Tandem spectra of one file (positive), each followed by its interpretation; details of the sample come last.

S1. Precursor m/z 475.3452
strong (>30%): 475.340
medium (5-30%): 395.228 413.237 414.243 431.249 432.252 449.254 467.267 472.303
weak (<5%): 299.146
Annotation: Ion formula probably C27H48NaO5+. This ion alone may not settle the call. It comes off at 5.4 min.

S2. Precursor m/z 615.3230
strong (>30%): 202.084 313.153 325.153 615.316 [C33H44N4NaO6+ (precursor)]
medium (5-30%): 146.058 180.103 [C10H14NO2+] 314.155 326.156 490.230
weak (<5%): 203.088
Annotation: [M+Na]+ of C33H44N4O6; best candidate, uncertain: Urobilinogen, CCC1=C(C)C(Cc2[nH]c(Cc3[nH]c(CC4NC(=O)C(C)=C4CC)c(C)c3CCC(=O)O)c(CCC(=O)O)c2C)NC1=O. Class: Tetrapyrroles and derivatives. This scan alone may not settle the call. It comes off at 5.4 min.
Ranked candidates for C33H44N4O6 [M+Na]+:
- Urobilinogen, CCC1=C(C)C(Cc2[nH]c(Cc3[nH]c(CC4NC(=O)C(C)=C4CC)c(C)c3CCC(=O)O)c(CCC(=O)O)c2C)NC1=O, p=0.64
- CCC1=C(C)C(Cc2[nH]c(Cc3[nH]c(CC4NC(=O)C(CC)=C4C)c(C)c3CCC(=O)O)c(CCC(=O)O)c2C)NC1=O, p=0.06
- something else, p=0.30

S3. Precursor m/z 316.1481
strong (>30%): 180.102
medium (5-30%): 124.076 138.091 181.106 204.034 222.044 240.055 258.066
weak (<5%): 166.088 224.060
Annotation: Likely calcium adduct ion: CaC13H26NO5+. It comes off at 5.4 min.

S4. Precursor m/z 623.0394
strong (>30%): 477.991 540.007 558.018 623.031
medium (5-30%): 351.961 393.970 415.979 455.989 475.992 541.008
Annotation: Likely inorganic or metal-containing ion. This scan alone may not settle the call. It comes off at 5.5 min.

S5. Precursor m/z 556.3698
strong (>30%): 120.081 [C8H10N+ phenylalanine immonium] 166.087 [C9H12NO2+ from *NC(Cc1ccccc1)C(=O)O] 319.242 [C24H31+] 337.253 502.331 [C33H44NO3+ (3 H2O lost)]
medium (5-30%): 209.133 [C16H17+] 227.143 [C16H19O+] 248.128 [C14H18NO3+ from *C(C)CCC(=O)NC(Cc1ccccc1)C(=O)O] 338.257 503.334
Annotation: [M+H]+ of C33H49NO6, probably Phe-CA, CC(CCC(=O)NC(Cc1ccccc1)C(=O)O)C1CCC2C3C(O)CC4CC(O)CCC4(C)C3CC(O)C12C. Class: Steroids and steroid derivatives. It comes off at 5.6 min.
Ranked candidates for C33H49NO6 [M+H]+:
- Phe-CA, CC(CCC(=O)NC(Cc1ccccc1)C(=O)O)C1CCC2C3C(O)CC4CC(O)CCC4(C)C3CC(O)C12C, p=0.80
- something else, p=0.20

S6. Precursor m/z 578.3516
strong (>30%): 578.345 [C33H49NNaO6+ (precursor)]
medium (5-30%): 413.269 560.337 [C33H47NNaO5+ (H2O lost)]
weak (<5%): 166.086 [C9H12NO2+] 188.068 337.254 414.268 481.088 502.335 [C33H44NO3+ (H5NaO3 lost)] 561.337
Annotation: [M+Na]+ of C33H49NO6; probably Phe-CA, CC(CCC(=O)NC(Cc1ccccc1)C(=O)O)C1CCC2C3C(O)CC4CC(O)CCC4(C)C3CC(O)C12C or a near isomer. This scan alone may not settle the call. It comes off at 5.6 min.
Ranked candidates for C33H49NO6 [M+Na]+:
- Phe-CA, CC(CCC(=O)NC(Cc1ccccc1)C(=O)O)C1CCC2C3C(O)CC4CC(O)CCC4(C)C3CC(O)C12C, p=0.22
- something else, p=0.78

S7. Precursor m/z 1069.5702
strong (>30%): 423.362 [C30H47O+] 567.404
medium (5-30%): 145.050 [C6H9O4+] 147.065 [C6H11O4+] 405.352 424.365 568.406 581.379 599.396 725.428
Annotation: Tentatively Soyasaponin bg, CC1=C(O)C(=O)CC(OC2CC(C)(C)CC3C4=CCC5C6(C)CCC(OC7OC(C(=O)O)C(O)C(O)C7OC7OC(CO)C(O)C(O)C7OC7OC(C)C(O)C(O)C7O)C(C)(CO)C6CCC5(C)C4(C)CCC23C)O1 or a related isomer (C54H84O21, [M+H]+). This scan alone may not settle the call. It comes off at 5.6 min.
Ranked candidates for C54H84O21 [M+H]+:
- Soyasaponin bg, CC1=C(O)C(=O)CC(OC2CC(C)(C)CC3C4=CCC5C6(C)CCC(OC7OC(C(=O)O)C(O)C(O)C7OC7OC(CO)C(O)C(O)C7OC7OC(C)C(O)C(O)C7O)C(C)(CO)C6CCC5(C)C4(C)CCC23C)O1, p=0.66
- something else, p=0.34

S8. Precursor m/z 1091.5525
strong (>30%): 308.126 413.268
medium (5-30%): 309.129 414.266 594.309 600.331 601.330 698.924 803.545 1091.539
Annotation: [M+Na]+ of C54H84O21; probably Soyasaponin bg, CC1=C(O)C(=O)CC(OC2CC(C)(C)CC3C4=CCC5C6(C)CCC(OC7OC(C(=O)O)C(O)C(O)C7OC7OC(CO)C(O)C(O)C7OC7OC(C)C(O)C(O)C7O)C(C)(CO)C6CCC5(C)C4(C)CCC23C)O1 or a near isomer. This ion alone may not settle the call. It comes off at 5.6 min.

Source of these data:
Sample origin: Homo sapiens
Mass spectrometer: maXis
Preparation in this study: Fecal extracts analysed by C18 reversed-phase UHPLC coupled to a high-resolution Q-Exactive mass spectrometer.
Run details: material: feces; clinical group: Crohn's disease
Dataset: IBD Severity Part 2 Human Samples
Keywords: Human, IBD, Fecal, Serum
Accession: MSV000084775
